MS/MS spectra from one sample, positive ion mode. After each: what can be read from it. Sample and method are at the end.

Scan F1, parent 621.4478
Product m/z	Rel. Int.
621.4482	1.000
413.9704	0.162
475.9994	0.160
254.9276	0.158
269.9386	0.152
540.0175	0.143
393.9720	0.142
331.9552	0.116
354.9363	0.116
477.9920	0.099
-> Best ion formula, uncertain: C38H62NaO5+. This ion alone may not settle the call. Much of the strong signal is not assigned to this ion. RT = 9.0 min

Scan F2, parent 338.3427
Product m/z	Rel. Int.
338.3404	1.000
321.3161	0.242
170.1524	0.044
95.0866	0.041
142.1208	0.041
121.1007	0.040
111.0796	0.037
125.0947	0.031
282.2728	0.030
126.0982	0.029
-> A weak lead: FA 22:1 amide, C22H43NO, [M+H]+. (p = 0.58). RT = 8.3 min.
Peaks: 95.0866 C7H11+ | 111.0796 C7H11O+ | 121.1007 C9H13+ | 125.0947 C8H13O+ | 170.1524 C10H20NO+ | 321.3161 C22H41O+ loss of NH3 | 338.3404 C22H44NO+ (precursor)

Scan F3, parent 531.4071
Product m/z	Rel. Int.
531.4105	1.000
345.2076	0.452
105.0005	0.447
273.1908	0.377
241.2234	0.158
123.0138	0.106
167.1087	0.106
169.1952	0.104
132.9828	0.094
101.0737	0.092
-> [M+H]+ of C30H58O5S; probably CCCCCCCCCCCCOC(=O)CCSCCC(=O)OCCCCCCC(O)CCCCC or a near isomer. RT = 8.9 min

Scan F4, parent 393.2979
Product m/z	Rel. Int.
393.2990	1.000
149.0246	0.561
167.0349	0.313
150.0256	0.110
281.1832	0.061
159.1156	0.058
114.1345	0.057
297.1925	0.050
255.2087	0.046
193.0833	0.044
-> Ion formula C22H42NaO4+; adduct and structure open. This scan alone may not settle the call. RT = 8.2 min

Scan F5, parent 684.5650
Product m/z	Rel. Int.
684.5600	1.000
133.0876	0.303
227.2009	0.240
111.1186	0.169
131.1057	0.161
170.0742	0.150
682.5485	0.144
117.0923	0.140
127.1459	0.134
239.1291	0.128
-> Best ion formula, uncertain: C36H78NO10+. This scan alone may not settle the call. RT = 8.3 min

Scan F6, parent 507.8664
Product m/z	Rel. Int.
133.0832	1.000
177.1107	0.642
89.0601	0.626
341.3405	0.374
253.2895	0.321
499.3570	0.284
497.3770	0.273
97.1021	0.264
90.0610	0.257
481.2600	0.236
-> Fragments with one fitting formula: 97.1021 C7H13+, 89.0601 C4H9O2+. Often a marker: 89.0601 (polyethylene glycol unit); isomers are possible. RT = 8.1 min

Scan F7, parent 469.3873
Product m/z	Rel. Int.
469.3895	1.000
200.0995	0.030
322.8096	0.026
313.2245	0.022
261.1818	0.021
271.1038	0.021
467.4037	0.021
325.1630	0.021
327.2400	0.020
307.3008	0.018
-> Best ion formula, uncertain: C26H54NaO5+. This ion alone may not settle the call. RT = 8.4 min

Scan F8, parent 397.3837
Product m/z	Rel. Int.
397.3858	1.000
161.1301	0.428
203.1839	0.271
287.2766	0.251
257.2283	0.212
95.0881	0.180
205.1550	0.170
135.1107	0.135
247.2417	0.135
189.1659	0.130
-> Ion formula C29H49+; adduct and structure open. This scan alone may not settle the call. Much of the strong signal is not assigned to this ion. RT = 8.2 min

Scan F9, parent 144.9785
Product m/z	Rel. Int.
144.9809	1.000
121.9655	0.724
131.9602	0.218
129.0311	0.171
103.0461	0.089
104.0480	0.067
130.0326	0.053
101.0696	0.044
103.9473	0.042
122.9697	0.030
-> Reads as inorganic or metal-containing ion. (p = 0.80). RT = 9.5 min

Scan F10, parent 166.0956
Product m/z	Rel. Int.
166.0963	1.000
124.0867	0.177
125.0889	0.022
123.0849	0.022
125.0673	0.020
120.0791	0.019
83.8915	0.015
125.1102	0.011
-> Best ion formula, uncertain: C6H13N3NaO+. This scan alone may not settle the call. (p = 0.66). RT = 9.4 min.
Peaks: 124.0867 C6H10N3+ loss of H3NaO | 125.0673 C4H10N2NaO+ loss of C2H3N | 166.0963 C6H13N3NaO+ (precursor)

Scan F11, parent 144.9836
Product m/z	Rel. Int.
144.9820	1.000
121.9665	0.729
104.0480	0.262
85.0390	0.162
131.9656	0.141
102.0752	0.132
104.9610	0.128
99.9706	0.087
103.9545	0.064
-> Best ion formula, uncertain: C5H2N2NaS+. This scan alone may not settle the call. Much of the strong signal is not assigned to this ion. RT = 9.1 min

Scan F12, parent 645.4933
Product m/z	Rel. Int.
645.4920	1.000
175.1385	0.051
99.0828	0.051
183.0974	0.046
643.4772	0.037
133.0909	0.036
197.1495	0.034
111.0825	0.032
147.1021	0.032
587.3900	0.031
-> Best ion formula, uncertain: C34H70NaO9+. This ion alone may not settle the call. RT = 8.3 min

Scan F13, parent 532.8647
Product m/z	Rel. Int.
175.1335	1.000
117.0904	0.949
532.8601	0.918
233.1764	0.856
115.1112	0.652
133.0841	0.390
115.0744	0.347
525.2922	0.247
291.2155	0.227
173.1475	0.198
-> Not annotated. RT = 8.1 min

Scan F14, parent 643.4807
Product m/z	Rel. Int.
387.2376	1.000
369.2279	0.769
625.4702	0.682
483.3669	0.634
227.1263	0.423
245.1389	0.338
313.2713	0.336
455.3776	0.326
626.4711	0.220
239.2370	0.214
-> Best ion formula, uncertain: C36H67O9+. RT = 8.1 min.
Peaks: 227.1263 C12H19O4+ | 239.2370 C16H31O+ | 245.1389 C12H21O5+ | 313.2713 C19H37O3+ | 369.2279 C20H33O6+ | 387.2376 C20H35O7+ | 483.3669 C28H51O6+ | 625.4702 C36H65O8+ loss of H2O

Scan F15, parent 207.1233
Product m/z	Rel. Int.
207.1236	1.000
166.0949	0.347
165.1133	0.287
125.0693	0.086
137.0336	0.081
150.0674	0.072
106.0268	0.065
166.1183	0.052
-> Ion formula C10H15N4O+; adduct and structure open. This scan alone may not settle the call. RT = 8.3 min

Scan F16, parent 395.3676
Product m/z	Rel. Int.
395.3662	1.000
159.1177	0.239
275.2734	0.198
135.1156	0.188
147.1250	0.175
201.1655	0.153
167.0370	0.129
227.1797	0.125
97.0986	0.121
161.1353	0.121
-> Best ion formula, uncertain: C29H47+. RT = 8.3 min

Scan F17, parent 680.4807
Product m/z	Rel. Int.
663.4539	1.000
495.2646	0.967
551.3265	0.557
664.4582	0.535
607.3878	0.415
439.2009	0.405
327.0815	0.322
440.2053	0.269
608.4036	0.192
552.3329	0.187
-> Likely Tris(2,4-di-tert-butylphenyl)phosphate, CC(C)(C)c1ccc(OP(=O)(Oc2ccc(C(C)(C)C)cc2C(C)(C)C)Oc2ccc(C(C)(C)C)cc2C(C)(C)C)c(C(C)(C)C)c1 (C42H63O4P, [M+NH4]+). Likely class: Organic phosphoric acids and derivatives. (p = 0.82). RT = 9.9 min.
Peaks: 439.2009 C26H32O4P+ | 495.2646 C30H40O4P+ | 551.3265 C34H48O4P+ | 552.3329 C34H49O4P+• | 607.3878 C38H56O4P+ loss of C4H11N | 663.4539 C42H64O4P+ loss of NH3 | 664.4582 C42H65O4P+•
Ranked candidates for C42H63O4P [M+NH4]+: Tris(2,4-di-tert-butylphenyl)phosphate, CC(C)(C)c1ccc(OP(=O)(Oc2ccc(C(C)(C)C)cc2C(C)(C)C)Oc2ccc(C(C)(C)C)cc2C(C)(C)C)c(C(C)(C)C)c1 0.82 | not listed 0.18

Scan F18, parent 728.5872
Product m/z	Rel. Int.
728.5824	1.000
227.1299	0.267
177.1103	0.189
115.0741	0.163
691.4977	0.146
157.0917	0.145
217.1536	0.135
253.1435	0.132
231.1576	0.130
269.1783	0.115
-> Best ion formula, uncertain: C38H82NO11+. This scan alone may not settle the call. RT = 8.3 min

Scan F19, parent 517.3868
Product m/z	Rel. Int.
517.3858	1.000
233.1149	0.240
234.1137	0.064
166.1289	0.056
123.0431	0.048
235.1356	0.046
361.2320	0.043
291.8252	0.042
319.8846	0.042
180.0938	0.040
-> Best ion formula, uncertain: C32H53O5+. This scan alone may not settle the call. RT = 8.6 min

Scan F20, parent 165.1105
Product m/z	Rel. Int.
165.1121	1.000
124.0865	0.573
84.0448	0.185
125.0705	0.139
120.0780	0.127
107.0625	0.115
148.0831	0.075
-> Best ion formula, uncertain: C6H14N4Na+. This scan alone may not settle the call. RT = 8.7 min

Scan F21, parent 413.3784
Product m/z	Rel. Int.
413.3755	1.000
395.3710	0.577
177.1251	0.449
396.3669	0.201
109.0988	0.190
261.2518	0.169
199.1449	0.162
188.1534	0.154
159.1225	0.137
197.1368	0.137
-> Ion formula C29H49O+; adduct and structure open. Much of the strong signal is not assigned to this ion. RT = 8.3 min

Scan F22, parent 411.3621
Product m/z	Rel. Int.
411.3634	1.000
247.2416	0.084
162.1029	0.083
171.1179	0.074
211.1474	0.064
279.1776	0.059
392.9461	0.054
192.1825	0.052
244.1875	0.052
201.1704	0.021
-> Best ion formula, uncertain: C29H47O+. (p = 0.68). RT = 9.0 min.
Peaks: 162.1029 C11H14O+• | 171.1179 C13H15+ | 211.1474 C16H19+ | 247.2416 C18H31+ | 411.3634 C29H47O+ (precursor)
Ranked candidates for C29H46O [M+H]+: CC(C)CCCC(C)C1CCC2C3=CC=C4C(C)(CCC(O)C4(C)C)C3=CCC21C 0.26 | not listed 0.74

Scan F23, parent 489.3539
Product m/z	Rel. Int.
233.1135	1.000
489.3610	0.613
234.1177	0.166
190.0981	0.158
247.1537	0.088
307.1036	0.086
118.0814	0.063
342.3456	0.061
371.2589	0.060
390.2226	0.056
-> Best ion formula, uncertain: C30H49O5+. This scan alone may not settle the call. Much of the strong signal is not assigned to this ion. RT = 8.2 min

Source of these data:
Species: Homo sapiens
Instrument: maXis
Preparation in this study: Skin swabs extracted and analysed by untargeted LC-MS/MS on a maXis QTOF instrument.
Clinical group: psoriasis
Material: skin swab
Title: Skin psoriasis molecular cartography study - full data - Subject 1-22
